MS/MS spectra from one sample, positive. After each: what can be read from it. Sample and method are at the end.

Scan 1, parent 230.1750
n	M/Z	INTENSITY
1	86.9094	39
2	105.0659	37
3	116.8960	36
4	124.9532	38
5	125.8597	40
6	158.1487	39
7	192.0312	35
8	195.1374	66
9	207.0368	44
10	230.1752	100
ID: Best ion formula, uncertain: C12H24NO3+. Much of the strong signal is not assigned to this ion. The spectrum may be mixed. Eluted at 3.8 min. Collision energy 30.

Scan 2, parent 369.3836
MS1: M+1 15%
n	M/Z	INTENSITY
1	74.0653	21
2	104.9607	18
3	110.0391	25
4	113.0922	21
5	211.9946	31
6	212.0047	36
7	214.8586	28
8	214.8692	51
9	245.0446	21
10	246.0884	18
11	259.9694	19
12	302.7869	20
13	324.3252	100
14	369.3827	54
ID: Best ion formula, uncertain: C23H49N2O+. Much of the strong signal is not assigned to this ion. Eluted at 3.7 min. Collision energy 30.

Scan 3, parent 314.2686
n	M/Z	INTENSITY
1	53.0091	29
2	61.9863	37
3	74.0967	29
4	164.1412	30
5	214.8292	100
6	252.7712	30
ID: Best ion formula, uncertain: C18H36NO3+. Much of the strong signal is not assigned to this ion. The spectrum may be mixed. Eluted at 3.6 min. Collision energy 30.

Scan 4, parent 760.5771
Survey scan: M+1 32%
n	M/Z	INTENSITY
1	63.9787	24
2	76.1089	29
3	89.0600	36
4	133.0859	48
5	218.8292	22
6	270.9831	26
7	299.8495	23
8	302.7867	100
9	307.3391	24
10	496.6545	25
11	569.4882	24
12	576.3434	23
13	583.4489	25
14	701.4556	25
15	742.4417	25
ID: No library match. No confident formula. Eluted at 3.8 min. Collision energy 30.

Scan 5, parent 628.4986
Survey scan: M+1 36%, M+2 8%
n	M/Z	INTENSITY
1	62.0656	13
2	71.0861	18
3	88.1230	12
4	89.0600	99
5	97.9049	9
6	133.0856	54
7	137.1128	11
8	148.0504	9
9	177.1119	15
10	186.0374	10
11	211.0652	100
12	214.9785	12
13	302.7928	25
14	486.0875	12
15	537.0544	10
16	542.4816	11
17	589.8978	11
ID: Ion C32H70NO10+, likely [M+NH4]+ of C32H66O10; structure open. Eluted at 3.8 min. Collision energy 30.

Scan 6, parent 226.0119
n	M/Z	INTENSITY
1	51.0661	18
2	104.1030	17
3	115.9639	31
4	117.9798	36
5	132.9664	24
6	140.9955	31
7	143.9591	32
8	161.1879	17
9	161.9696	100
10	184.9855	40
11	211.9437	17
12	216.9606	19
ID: Reads as inorganic or metal-containing ion. The spectrum may be mixed. Eluted at 3.6 min. Collision energy 30.

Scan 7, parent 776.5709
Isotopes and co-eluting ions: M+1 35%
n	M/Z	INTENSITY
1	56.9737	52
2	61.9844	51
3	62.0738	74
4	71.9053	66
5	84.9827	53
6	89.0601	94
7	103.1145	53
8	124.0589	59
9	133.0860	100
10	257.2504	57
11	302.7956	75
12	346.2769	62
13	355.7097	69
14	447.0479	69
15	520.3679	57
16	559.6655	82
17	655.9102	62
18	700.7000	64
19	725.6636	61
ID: Best ion formula, uncertain: C38H82NO14+. The call may need more than this one scan. Much of the strong signal is not assigned to this ion. Eluted at 3.8 min. Collision energy 30.

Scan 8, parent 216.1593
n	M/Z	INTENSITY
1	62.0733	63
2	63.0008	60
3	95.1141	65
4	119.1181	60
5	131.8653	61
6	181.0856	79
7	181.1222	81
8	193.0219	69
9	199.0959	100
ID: Best ion formula, uncertain: C11H22NO3+. The call may need more than this one scan. Much of the strong signal is not assigned to this ion. The spectrum may be mixed. Eluted at 3.7 min. Collision energy 30.

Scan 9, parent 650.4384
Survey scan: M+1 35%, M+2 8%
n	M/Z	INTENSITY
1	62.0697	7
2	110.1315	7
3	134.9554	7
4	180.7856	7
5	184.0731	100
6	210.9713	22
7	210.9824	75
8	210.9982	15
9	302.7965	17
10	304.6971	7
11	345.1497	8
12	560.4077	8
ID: Likely the lipid PC 25:1;O (C33H64NO9P, [M+H]+). Eluted at 3.7 min. Collision energy 30.

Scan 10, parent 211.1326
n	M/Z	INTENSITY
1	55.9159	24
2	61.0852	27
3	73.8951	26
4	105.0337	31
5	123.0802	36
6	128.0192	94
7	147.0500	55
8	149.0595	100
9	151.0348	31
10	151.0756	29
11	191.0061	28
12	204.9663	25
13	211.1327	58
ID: Best ion formula, uncertain: C12H19O3+. Much of the strong signal is not assigned to this ion. The spectrum may be mixed. Eluted at 3.5 min. Collision energy 30.

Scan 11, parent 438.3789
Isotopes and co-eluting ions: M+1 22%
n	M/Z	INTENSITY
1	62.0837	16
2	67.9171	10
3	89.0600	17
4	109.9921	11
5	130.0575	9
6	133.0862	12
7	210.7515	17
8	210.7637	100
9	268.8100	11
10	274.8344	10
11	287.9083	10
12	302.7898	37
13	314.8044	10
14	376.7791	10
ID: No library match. No confident formula. Eluted at 3.6 min. Collision energy 30.

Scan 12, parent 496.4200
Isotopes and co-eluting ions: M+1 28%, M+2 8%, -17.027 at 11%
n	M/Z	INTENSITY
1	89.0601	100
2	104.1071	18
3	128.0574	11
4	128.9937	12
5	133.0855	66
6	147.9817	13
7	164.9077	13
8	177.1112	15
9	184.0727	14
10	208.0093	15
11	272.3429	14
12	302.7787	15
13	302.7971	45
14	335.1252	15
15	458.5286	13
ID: Ion formula C26H58NO7+; adduct and structure open. A better scan would help confirm this. Eluted at 3.9 min. Collision energy 30.

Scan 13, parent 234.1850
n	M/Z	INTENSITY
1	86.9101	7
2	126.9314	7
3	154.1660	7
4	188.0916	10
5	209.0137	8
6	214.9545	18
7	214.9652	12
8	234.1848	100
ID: Best ion formula, uncertain: C15H24NO+. The spectrum may be mixed. Eluted at 3.5 min. Collision energy 30.

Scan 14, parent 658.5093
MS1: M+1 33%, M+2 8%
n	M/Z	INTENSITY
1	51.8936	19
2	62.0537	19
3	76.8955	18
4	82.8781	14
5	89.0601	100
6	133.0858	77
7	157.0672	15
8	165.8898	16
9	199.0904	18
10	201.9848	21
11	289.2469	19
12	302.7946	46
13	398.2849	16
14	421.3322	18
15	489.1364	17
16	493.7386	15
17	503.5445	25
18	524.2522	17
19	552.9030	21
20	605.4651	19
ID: Ion C33H72NO11+, likely [M+NH4]+ of C33H68O11; structure open. Much of the strong signal is not assigned to this ion. Eluted at 3.8 min. Collision energy 30.

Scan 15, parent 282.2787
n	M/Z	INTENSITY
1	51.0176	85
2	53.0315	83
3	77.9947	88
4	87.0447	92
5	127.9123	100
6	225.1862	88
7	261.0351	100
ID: Best ion formula, uncertain: C18H36NO+. Much of the strong signal is not assigned to this ion. The spectrum may be mixed. Eluted at 3.9 min. Collision energy 30.

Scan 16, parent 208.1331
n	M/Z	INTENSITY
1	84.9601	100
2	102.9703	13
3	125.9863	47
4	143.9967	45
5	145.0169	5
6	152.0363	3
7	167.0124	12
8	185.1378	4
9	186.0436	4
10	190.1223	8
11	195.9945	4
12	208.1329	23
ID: Best ion formula, uncertain: C12H18NO2+. The call may need more than this one scan. Much of the strong signal is not assigned to this ion. The spectrum may be mixed. Eluted at 3.6 min. Collision energy 30.

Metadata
Instrument: Thermo Q Exactive HF-X Orbitrap
Study design: Hep3B liver cells expressing wild type or I148M mutant PNPLA3 were grown with or without oleic acid to study effects on the cellular lipidome. The design crosses genotype with oleic acid supplementation, with three biological replicates and technical injections each.
Method: data-dependent MS2, positive mode
Run type: pooled QC
This injection: material: Hep3B Cells; chromatography: Reversed phase; Thermo Accucore C30 (150 x 2.1mm,2.6um)
Dataset: Hep3B PNPLA3 wild type and PNPLA3(I148M) lipidomics
